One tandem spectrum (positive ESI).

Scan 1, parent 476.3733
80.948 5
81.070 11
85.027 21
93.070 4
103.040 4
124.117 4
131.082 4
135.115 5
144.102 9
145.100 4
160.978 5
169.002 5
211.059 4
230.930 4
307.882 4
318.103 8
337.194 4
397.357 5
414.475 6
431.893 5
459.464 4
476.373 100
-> Tentative composition C29H50NO4+. Eluted at 5.2 min.

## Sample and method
Source: Mus musculus
Instrument: Bruker impact HD (Q-TOF)
Study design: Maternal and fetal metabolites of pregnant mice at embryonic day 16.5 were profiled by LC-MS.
Run details: time: embryonic day 16.5
Title: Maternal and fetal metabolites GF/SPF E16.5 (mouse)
